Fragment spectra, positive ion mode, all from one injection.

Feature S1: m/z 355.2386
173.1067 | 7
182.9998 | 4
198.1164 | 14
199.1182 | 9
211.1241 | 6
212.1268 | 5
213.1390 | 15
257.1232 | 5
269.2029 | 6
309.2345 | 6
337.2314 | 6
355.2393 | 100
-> Ion C22H31N2O2+, likely [M+H]+ of C22H30N2O2; structure open. (p = 0.86). RT 5.1 min.
Candidates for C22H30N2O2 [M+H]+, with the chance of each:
C=CCOC(C=O)C(Cc1cc(C)cc(-n2c(C)ccc2C)n1)C(C)C: 11%
none of these: 89%
Assigned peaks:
355.2393: C22H31N2O2+ (precursor)
337.2314: C22H29N2O+ (loss of H2O)
309.2345: C21H29N2+ (loss of CH2O2)
269.2029: C18H25N2+ (loss of C4H6O2)
213.1390: C14H17N2+
211.1241: C14H15N2+
198.1164: C13H14N2+•

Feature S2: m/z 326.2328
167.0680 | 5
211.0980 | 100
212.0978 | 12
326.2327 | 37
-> Best ion formula, uncertain: C18H32NO4+. (p = 0.63). RT 4.8 min.
Assigned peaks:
326.2327: C18H32NO4+ (precursor)
211.0980: C11H15O4+

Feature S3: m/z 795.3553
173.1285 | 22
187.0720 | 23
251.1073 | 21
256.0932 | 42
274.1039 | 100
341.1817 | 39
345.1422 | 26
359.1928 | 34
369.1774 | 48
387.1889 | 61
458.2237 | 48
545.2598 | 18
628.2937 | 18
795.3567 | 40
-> Formula: undetermined. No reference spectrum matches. RT 3.4 min.

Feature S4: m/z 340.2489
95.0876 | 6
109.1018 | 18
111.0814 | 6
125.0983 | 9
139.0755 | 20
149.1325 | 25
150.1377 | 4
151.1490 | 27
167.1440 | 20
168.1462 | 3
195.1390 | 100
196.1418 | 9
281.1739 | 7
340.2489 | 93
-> Best ion formula, uncertain: C19H34NO4+. (p = 0.59). RT 4.8 min.
Assigned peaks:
340.2489: C19H34NO4+ (precursor)
195.1390: C12H19O2+
167.1440: C11H19O+
151.1490: C11H19+
149.1325: C11H17+
139.0755: C8H11O2+
111.0814: C7H11O+
109.1018: C8H13+

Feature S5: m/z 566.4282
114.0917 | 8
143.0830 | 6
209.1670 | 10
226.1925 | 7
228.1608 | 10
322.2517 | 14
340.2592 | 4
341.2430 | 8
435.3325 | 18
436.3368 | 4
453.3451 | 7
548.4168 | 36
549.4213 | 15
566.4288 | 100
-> Ion C30H56N5O5+, likely [M+H]+ of C30H55N5O5; structure open. (p = 0.85). RT 4.0 min.
Candidates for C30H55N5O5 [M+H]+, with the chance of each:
O=C1CCCCCNC(=O)CCCCCNC(=O)CCCCCNC(=O)CCCCCNC(=O)CCCCCN1: 45%
none of these: 55%
Assigned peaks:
566.4288: C30H56N5O5+ (precursor)
548.4168: C30H54N5O4+ (loss of H2O)
453.3451: C24H45N4O4+
341.2430: C16H31N5O3+•
322.2517: C18H32N3O2+
228.1608: C12H22NO3+
226.1925: C12H24N3O+
209.1670: C12H21N2O+
143.0830: C6H11N2O2+
114.0917: C6H12NO+

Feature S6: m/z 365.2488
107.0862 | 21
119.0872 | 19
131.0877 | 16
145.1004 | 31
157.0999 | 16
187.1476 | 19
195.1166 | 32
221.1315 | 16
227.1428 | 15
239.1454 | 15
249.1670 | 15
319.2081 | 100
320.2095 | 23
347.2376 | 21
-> Losses from the precursor: H2O to 347.2376, C2H6O to 319.2081. Small ions: 119.0872 C9H11+, 107.0862 C8H11+. Formula: undetermined. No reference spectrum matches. RT 4.9 min.

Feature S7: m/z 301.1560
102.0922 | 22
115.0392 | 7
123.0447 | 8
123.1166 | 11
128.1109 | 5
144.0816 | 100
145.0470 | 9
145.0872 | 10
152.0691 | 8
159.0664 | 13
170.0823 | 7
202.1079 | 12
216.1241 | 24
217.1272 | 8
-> Ion C17H21N2O3+, likely [M+H]+ of C17H20N2O3; structure open. (p = 0.78). RT 3.5 min.
Assigned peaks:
170.0823: C8H12NO3+
144.0816: C10H10N+
123.1166: C9H15+
123.0447: C7H7O2+
115.0392: C5H7O3+
102.0922: C5H12NO+

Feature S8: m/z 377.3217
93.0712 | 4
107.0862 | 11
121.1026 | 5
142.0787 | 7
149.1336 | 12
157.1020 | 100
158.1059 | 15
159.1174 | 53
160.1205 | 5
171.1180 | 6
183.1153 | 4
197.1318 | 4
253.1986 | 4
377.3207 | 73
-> Best ion formula, uncertain: C28H41+. (p = 0.75). RT 6.9 min.
Assigned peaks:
377.3207: C28H41+ (precursor)
171.1180: C13H15+
159.1174: C12H15+
157.1020: C12H13+
149.1336: C11H17+
121.1026: C9H13+
107.0862: C8H11+

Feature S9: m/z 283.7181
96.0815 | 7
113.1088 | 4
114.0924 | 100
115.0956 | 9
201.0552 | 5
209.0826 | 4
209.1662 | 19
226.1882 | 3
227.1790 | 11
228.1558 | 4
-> Formula: undetermined. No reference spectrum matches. RT 4.0 min.

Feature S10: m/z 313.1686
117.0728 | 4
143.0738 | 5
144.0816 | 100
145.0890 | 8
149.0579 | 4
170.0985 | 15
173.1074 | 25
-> Tentative formulas, best first: C15H26N2O3P+ 0.66. Top candidate: [M+H]+ of C15H25N2O3P. Assuming C15H26N2O3P+: assigned ions: 173.1074 C11H13N2+, 170.0985 C12H12N+, 144.0816 C10H10N+. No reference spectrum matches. RT 4.8 min.

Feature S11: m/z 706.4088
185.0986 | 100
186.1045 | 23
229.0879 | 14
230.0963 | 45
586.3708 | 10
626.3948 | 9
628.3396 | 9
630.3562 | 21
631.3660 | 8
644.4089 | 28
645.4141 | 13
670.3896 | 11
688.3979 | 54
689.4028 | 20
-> Losses from the precursor: H2O to 688.3979, 2 H2O to 670.3896. Formula: undetermined. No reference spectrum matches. RT 3.9 min.

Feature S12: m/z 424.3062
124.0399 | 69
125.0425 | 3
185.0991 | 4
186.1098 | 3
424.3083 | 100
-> Best ion formula, uncertain: C24H42NO5+. Class: Fatty Acyls. (p = 0.81). RT 6.8 min.
Assigned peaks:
424.3083: C24H42NO5+ (precursor)
124.0399: C6H6NO2+

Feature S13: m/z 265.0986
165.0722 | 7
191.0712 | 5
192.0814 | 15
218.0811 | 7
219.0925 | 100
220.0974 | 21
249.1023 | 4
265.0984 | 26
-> Ion C16H13N2O2+, likely [M+H]+ of C16H12N2O2; structure open. (p = 0.86). RT 3.6 min.
Assigned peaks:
265.0984: C16H13N2O2+ (precursor)
219.0925: C15H11N2+ (loss of CH2O2)
192.0814: C14H10N+ (loss of C2H3NO2)

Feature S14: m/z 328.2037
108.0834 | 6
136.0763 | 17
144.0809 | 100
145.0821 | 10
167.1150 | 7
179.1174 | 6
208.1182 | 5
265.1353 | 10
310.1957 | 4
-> Small ions: 144.0809 C10H10N+. Tentative formulas, best first: C17H31NO3P+ 0.11. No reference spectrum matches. RT 4.0 min.

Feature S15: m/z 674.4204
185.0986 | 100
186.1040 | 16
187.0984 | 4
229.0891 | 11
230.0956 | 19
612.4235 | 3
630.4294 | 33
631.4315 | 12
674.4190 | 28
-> Losses from the precursor: CO2 to 630.4294. Tentative formulas, best first: C38H61NO7P+ 0.64. Top candidate: [M+H]+ of C38H60NO7P. Assuming C38H61NO7P+: fragment formulas: 630.4294 C37H61NO5P+, 230.0956 C10H17NO3P+, 187.0984 C9H15O4+. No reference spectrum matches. RT 5.7 min.

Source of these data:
Source given for the study: food metagenome
Instrument: maXis
Study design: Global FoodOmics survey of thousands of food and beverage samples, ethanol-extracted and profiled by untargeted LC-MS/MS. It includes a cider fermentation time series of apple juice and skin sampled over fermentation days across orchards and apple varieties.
Material: food
Extract: ethanol-water
Method: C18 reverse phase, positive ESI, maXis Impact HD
Project: GFOP - Food - Plate1-26;28
Repository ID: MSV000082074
